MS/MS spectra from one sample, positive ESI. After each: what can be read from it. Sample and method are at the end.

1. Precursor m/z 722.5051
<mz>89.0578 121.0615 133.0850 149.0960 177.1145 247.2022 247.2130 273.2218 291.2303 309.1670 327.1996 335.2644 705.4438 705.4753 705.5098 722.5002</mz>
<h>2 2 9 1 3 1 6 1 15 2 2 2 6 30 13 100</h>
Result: Best ion formula, uncertain: C37H72NO12+. (p = 0.53). RT 1901 s.
Assigned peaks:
- 722.5002: precursor
- 705.4753: C37H69O12+ loss of NH3
- 291.2303: C19H31O2+
- 177.1145: C11H15NO+•
- 133.0850: C6H13O3+

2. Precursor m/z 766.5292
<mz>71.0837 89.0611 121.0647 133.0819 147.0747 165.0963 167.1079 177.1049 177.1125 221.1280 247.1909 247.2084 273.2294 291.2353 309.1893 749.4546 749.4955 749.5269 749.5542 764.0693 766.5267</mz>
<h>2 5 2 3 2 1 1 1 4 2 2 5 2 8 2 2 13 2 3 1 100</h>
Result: Best ion formula, uncertain: C39H76NO13+. RT 1901 s.

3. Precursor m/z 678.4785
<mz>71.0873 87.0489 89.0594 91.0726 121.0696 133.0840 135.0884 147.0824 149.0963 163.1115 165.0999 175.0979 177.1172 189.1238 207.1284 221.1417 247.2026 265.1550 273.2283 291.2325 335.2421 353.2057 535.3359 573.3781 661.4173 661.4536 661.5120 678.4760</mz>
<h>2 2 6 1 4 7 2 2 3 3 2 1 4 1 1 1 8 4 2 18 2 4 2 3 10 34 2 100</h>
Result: Tentatively CCCCCCCCCc1ccc(OCCOCCOCCOCCOCCOCCOCCOCCOCCOCCO)cc1 (C35H64O11, [M+NH4]+). A better scan would help confirm this. (p = 0.64). RT 1906 s.
Chance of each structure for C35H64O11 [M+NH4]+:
- CCCCCCCCCc1ccc(OCCOCCOCCOCCOCCOCCOCCOCCOCCOCCO)cc1: 64%
- none of these: 36%
Assigned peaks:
- 678.4760: precursor
- 661.4536: C35H65O11+ loss of NH3
- 335.2421: C17H35O6+
- 291.2325: C19H31O2+
- 163.1115: C11H15O+
- 149.0963: C10H13O+
- 89.0594: C4H9O2+

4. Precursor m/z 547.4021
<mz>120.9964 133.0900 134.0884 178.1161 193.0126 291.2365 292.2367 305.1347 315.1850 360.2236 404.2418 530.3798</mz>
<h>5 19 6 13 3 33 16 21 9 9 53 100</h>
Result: C29H56NO8+; most likely C29H52O8 as [M+NH4]+. No structure assigned. The selected precursor is its M+1 isotope peak. (p = 0.87). RT 1907 s.

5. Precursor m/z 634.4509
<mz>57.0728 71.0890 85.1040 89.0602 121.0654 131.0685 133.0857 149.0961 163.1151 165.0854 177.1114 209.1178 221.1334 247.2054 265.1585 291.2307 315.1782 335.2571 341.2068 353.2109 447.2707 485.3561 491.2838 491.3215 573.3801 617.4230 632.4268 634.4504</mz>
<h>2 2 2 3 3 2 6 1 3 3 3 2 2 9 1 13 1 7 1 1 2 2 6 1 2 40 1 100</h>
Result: Tentatively Nonoxynol-9, CCCCCCCCCc1ccc(OCCOCCOCCOCCOCCOCCOCCOCCOCCO)cc1 (C33H60O10, [M+NH4]+). (p = 0.64). RT 1907 s.
Chance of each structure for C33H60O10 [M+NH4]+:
- Nonoxynol-9, CCCCCCCCCc1ccc(OCCOCCOCCOCCOCCOCCOCCOCCOCCO)cc1: 64%
- CCCCCCC(C)(C)c1ccc(OCCOCCOCCOCCOCCOCCOCCOCCOCCO)cc1: 7%
- CCC(C)CCC(CC)c1ccc(OCCOCCOCCOCCOCCOCCOCCOCCOCCO)cc1: 6%
- CCC(C)CC(C)(CC)c1ccc(OCCOCCOCCOCCOCCOCCOCCOCCOCCO)cc1: 4%
- none of these: 19%
Assigned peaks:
- 634.4504: precursor
- 617.4230: C33H61O10+ loss of NH3
- 491.2838: C24H43O10+
- 335.2571: C21H35O3+
- 291.2307: C19H31O2+
- 247.2054: C17H27O+
- 209.1178: C12H17O3+
- 177.1114: C8H17O4+
- 133.0857: C6H13O3+
- 121.0654: C8H9O+
- 89.0602: C4H9O2+

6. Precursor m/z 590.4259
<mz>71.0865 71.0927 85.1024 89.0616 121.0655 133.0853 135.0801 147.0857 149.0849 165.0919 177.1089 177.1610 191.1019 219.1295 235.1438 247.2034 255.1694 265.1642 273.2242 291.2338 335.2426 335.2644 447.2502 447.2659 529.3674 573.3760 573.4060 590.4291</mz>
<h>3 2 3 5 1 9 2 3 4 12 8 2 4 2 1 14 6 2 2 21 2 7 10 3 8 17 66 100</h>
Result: The ion is C31H60NO9+. A better scan would help confirm this. RT 1908 s.

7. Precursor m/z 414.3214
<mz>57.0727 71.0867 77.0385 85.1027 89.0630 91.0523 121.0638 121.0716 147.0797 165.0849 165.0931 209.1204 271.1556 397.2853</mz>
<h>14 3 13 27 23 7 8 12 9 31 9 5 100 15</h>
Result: Best ion formula, uncertain: C23H44NO5+. A better scan would help confirm this. RT 1911 s.

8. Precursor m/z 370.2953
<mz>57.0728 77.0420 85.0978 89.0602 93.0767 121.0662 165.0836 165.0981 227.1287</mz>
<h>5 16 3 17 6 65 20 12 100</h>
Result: C21H40NO4+; most likely C21H36O4 as [M+NH4]+. No structure assigned. (p = 0.90). RT 1913 s.
Chance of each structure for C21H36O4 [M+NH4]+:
- CCCCCCC(C)(C)c1ccc(OCCOCCOCCO)cc1: 43%
- 2-[2-[2-(4-nonylphenoxy)ethoxy]ethoxy]ethanol, CCCCCCCCCc1ccc(OCCOCCOCCO)cc1: 3%
- none of these: 54%
Assigned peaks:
- 227.1287: C12H19O4+
- 121.0662: C8H9O+

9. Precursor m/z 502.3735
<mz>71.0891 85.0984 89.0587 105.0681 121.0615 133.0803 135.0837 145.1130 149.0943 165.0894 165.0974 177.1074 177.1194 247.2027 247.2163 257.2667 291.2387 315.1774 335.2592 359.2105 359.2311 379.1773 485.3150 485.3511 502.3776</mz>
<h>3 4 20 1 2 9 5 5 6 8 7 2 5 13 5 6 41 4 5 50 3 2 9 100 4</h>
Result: C27H52NO7+; most likely C27H48O7 as [M+NH4]+. No structure assigned. A better scan would help confirm this. (p = 0.84). RT 1915 s.
Chance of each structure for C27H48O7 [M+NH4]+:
- CCCCCCC(C)(C)c1ccc(OCCOCCOCCOCCOCCOCCO)cc1: 11%
- CCCCCCCCCc1ccc(OCCOCCOCCOCCOCCOCCO)cc1: 10%
- none of these: 79%
Assigned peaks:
- 502.3776: precursor
- 485.3511: C27H49O7+ loss of NH3

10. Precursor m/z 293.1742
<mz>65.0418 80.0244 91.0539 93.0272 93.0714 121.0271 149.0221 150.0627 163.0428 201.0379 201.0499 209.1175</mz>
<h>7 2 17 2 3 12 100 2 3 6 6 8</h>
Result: The ion is C17H25O4+. A better scan would help confirm this. RT 1918 s.

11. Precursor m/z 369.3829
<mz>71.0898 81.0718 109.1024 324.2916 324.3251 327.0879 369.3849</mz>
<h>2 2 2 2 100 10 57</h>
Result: C23H49N2O+; most likely C23H48N2O as [M+H]+. No structure assigned. (p = 0.78). RT 1918 s.
Chance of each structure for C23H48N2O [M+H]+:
- Stearamidopropyl dimethylamine, CCCCCCCCCCCCCCCCCC(=O)NCCCN(C)C: 48%
- N-[3-(dimethylamino)propyl]-16-methylheptadecanamide, CC(C)CCCCCCCCCCCCCCC(=O)NCCCN(C)C: 23%
- N-[1-(dimethylamino)propan-2-yl]octadecanamide, CCCCCCCCCCCCCCCCCC(=O)NC(C)CN(C)C: 7%
- none of these: 22%
Assigned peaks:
- 369.3849: precursor
- 324.3251: C21H42NO+ loss of C2H7N

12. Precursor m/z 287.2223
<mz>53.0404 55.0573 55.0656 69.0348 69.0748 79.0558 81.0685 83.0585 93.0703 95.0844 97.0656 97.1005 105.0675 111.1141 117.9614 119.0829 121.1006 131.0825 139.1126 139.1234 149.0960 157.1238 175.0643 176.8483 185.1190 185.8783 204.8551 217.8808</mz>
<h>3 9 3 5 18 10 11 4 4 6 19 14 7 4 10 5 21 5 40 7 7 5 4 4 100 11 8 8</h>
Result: Best ion formula, uncertain: C16H31O4+. A better scan would help confirm this. RT 1922 s.

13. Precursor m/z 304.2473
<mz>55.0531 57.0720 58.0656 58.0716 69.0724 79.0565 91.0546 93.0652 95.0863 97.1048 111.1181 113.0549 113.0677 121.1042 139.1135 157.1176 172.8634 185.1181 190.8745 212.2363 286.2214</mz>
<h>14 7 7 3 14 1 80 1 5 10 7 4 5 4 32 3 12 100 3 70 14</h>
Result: Best ion formula, uncertain: C16H34NO4+. A better scan would help confirm this. RT 1922 s.

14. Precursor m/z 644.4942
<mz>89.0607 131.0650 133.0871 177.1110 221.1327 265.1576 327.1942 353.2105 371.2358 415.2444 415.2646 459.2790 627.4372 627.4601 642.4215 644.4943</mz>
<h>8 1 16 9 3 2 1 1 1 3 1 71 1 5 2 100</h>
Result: [M+NH4]+ of C32H66O11; a weak lead is CCCCCCCCCCCCOCCOCCOCCOCCOCCOCCOCCOCCOCCOCCO or something close to it. (p = 0.51). RT 1923 s.
Chance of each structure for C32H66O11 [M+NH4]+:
- CCCCCCCCCCCCOCCOCCOCCOCCOCCOCCOCCOCCOCCOCCO: 35%
- CCCCCCCCCCC(C)OCCOCCOCCOCCOCCOCCOCCOCCOCCOCCO (in silico): 3%
- none of these: 62%
Assigned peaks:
- 644.4943: precursor
- 459.2790: C20H43O11+
- 133.0871: C6H13O3+
- 89.0607: C4H9O2+

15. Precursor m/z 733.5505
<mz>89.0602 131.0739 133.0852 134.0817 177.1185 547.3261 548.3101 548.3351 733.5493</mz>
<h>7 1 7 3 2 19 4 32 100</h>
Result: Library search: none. No formula scored well. Fragments with one fitting formula: 134.0817 C5H12NO3+, 89.0602 C4H9O2+. RT 1923 s.

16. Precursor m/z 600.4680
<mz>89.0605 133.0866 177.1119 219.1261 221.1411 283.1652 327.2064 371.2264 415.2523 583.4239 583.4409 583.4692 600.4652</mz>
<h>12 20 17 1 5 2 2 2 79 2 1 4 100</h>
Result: Likely Polidocanol, CCCCCCCCCCCCOCCOCCOCCOCCOCCOCCOCCOCCOCCO or a close isomer (C30H62O10, [M+NH4]+). (p = 0.71). RT 1926 s.
Chance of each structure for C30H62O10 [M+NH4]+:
- Polidocanol, CCCCCCCCCCCCOCCOCCOCCOCCOCCOCCOCCOCCOCCO: 71%
- none of these: 29%
Assigned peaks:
- 600.4652: precursor
- 415.2523: C18H39O10+
- 177.1119: C8H17O4+
- 133.0866: C6H13O3+
- 89.0605: C4H9O2+

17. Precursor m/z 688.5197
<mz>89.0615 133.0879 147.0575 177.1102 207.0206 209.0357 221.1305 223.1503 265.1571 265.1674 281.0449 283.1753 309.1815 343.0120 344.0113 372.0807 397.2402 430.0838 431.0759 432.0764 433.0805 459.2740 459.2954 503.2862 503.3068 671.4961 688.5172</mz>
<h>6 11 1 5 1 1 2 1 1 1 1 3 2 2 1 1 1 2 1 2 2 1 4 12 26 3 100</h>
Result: Best ion formula, uncertain: C34H74NO12+. (p = 0.58). RT 1926 s.
Assigned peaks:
- 688.5172: precursor
- 671.4961: C34H71O12+ loss of NH3
- 503.3068: C22H47O12+
- 283.1753: C12H27O7+

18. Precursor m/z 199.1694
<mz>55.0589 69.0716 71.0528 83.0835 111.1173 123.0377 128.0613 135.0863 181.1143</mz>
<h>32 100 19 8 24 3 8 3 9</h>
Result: Best ion formula, uncertain: C12H23O2+. The call may need more than this one scan. Much of the strong signal is not assigned to this ion. RT 1928 s.

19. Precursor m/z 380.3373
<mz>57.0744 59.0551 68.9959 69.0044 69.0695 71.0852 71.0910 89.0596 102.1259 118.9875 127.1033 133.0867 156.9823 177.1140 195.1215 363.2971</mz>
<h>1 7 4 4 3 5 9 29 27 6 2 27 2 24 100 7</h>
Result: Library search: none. No formula scored well. Fragments with one fitting formula: 133.0867 C6H13O3+, 89.0596 C4H9O2+. RT 1932 s.

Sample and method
Source given for the study: vinegar
MS platform: Agilent 5977B,  TripleTOF5600
Material: commercial vinegar
Dataset: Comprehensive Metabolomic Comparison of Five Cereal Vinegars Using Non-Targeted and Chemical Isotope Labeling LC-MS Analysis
